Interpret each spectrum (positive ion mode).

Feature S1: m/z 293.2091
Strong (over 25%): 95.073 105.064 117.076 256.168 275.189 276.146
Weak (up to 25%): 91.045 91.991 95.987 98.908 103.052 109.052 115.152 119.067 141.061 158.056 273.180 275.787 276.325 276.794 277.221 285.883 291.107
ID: Tentative composition C18H29O3+. This scan alone may not settle the call. Much of the strong signal is not assigned to this ion. Eluted at 1190 s.

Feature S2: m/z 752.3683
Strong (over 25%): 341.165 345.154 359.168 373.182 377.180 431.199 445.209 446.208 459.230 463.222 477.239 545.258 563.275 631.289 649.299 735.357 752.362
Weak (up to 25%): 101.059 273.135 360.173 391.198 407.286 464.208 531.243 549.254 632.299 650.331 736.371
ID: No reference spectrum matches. Ranked ion formulas (unconfirmed): C41H54NO12+ (score 0.12, explains 100%). Eluted at 1198 s.

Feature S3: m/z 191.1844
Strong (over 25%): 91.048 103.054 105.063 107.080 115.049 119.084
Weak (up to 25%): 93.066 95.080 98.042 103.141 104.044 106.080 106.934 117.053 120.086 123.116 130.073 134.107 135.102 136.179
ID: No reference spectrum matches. Formula: undetermined. Eluted at 1207 s.

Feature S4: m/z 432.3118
Strong (over 25%): 309.261 [C23H33+] 337.256 [C24H33O+] 355.266 [C24H35O2+] 356.271 372.288 [C24H38NO2+]
Weak (up to 25%): 103.047 105.059 107.090 121.100 [C9H13+] 145.100 [C11H13+] 268.127 289.229 310.259 311.283 312.107 312.256 [C18H34NO3+] 319.226 [C20H31O3+] 338.265 340.098 354.273 357.254 369.292 373.292 413.295 414.229 415.270 416.235 430.298
ID: Tentative composition C26H42NO4+. (p = 0.84). Eluted at 1208 s.

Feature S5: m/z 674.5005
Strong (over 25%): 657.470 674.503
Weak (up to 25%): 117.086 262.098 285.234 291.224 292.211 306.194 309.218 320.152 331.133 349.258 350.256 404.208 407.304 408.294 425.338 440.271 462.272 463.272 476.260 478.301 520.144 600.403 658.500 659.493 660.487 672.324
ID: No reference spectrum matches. Formula: undetermined. Mass differences fit NH3 to 657.470. Eluted at 1214 s.

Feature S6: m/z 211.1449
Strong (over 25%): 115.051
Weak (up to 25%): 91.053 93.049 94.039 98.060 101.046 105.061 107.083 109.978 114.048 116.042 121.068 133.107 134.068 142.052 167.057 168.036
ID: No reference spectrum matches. Ranked ion formulas (unconfirmed): C11H19N2O2+ (score 0.26, explains 47%). Eluted at 1216 s.

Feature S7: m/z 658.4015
Strong (over 25%): 299.257 [C18H35O3+] 317.269 [C18H37O4+]
Weak (up to 25%): 95.078 109.100 300.262 318.269 319.273
ID: Tentative composition C30H60NO14+. Eluted at 1219 s.

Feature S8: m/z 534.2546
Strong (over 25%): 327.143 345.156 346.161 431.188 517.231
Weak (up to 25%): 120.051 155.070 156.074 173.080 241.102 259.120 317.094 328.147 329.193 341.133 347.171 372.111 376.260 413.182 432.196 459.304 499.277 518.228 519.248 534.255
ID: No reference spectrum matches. Ranked ion formulas (unconfirmed): C24H40NO12+ (score 0.52, explains 91%). If right, neutral C24H36O12, [M+NH4]+. If C24H40NO12+: fragment formulas: 518.228 C23H36NO12+, 517.231 C24H37O12+, 431.188 C20H31O10+, 413.182 C20H29O9+, 347.171 C16H27O8+, 345.156 C16H25O8+, 327.143 C16H23O7+, 155.070 C8H11O3+. Mass differences fit NH3 to 517.231. Eluted at 1221 s.

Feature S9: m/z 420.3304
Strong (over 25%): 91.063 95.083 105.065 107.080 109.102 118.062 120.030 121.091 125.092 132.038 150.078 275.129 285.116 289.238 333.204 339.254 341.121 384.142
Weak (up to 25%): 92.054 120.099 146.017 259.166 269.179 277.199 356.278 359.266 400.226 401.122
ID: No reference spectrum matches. Formula: undetermined. By mass alone: 109.102 C8H13+, 107.080 C3H11N2O2+. Eluted at 1223 s.

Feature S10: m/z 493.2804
Strong (over 25%): 100.069 120.078 295.144 330.243 [C21H32NO2+] 331.247 346.215 394.215 [C23H28N3O3+]
Weak (up to 25%): 103.048 117.069 [C9H9+] 121.076 [C7H9N2+] 267.145 [C12H19N4O3+] 273.195 289.220 [C19H29O2+] 294.210 296.143 [C17H18N3O2+] 299.213 [C19H27N2O+] 301.187 [C13H25N4O4+] 312.231 313.237 347.223 349.191 357.283 380.353 381.316 395.213 [C27H27N2O+] 414.288 448.282 465.273
ID: Tentative composition C28H37N4O4+. Another ion of the same compound would help confirm this. (p = 0.61). Eluted at 1227 s.

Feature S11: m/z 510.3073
Strong (over 25%): 120.078 [C3H10N3O2+] 295.146 [C18H19N2O2+] 346.212 [C19H28N3O3+] 394.212 [C23H28N3O3+] 465.285 [C27H37N4O3+] 493.280 [C28H37N4O4+]
Weak (up to 25%): 103.052 [C3H7N2O2+] 116.105 121.079 267.147 268.150 273.196 296.144 301.190 302.193 347.216 349.189 350.189 395.215 396.212 422.204 [C24H28N3O4+] 448.257 [C27H34N3O3+] 449.263 466.290 467.283 494.293
ID: Likely formula C28H39N5O4 ([M+H]+, ion C28H40N5O4+). (p = 0.75). Eluted at 1230 s.

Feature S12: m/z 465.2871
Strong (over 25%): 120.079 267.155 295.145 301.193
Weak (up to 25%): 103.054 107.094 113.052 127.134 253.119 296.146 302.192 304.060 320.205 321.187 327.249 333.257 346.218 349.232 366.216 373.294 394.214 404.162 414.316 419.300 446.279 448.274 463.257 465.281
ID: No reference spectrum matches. Ranked ion formulas (unconfirmed): C27H37N4O3+ (score 0.11, explains 81%). Eluted at 1233 s.

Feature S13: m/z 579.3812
Strong (over 25%): 543.355 [C35H47N2O3+] 544.364
Weak (up to 25%): 91.044 105.069 [C8H9+] 107.080 146.063 285.232 295.256 297.233 [C20H29N2+] 298.210 321.258 [C24H33+] 322.271 327.270 339.269 [C24H35O+] 340.273 346.195 369.263 395.219 449.298 490.143 498.321 545.354 546.364 560.272 561.368 [C35H49N2O4+] 562.357 [C35H48NO5+] 563.365 577.248
ID: Tentative composition C35H51N2O5+. (p = 0.59). Eluted at 1236 s.

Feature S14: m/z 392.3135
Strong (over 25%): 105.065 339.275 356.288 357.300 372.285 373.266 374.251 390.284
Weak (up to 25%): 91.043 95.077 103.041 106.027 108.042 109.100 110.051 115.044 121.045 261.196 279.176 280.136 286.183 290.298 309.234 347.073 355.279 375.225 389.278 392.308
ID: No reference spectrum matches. Formula: undetermined. Mass differences fit 2 H2O to 356.288. By mass alone: 105.065 C3H9N2O2+. Eluted at 1240 s.

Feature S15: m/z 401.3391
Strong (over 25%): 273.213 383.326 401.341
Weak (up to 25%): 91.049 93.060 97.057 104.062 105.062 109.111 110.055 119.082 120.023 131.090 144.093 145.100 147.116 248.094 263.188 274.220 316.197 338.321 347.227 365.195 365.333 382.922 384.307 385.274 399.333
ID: Tentative composition C27H45O2+. This scan alone may not settle the call. Eluted at 1241 s.

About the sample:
The study covers: Salinispora, Pseudomonas stutzeri, Pseudomonas plecoglossicida, Bacillus velezensis
Acquired on: micrOTOF-Q II
Preparation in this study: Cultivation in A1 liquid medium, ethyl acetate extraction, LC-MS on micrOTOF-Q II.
Sample metadata: medium: A1 liquid medium; extract: ethyl acetate; material: culture extract
Title: Dataset Creation from GNPS Molcular Networking - LOTE03
Keywords: Marine, Bacteria
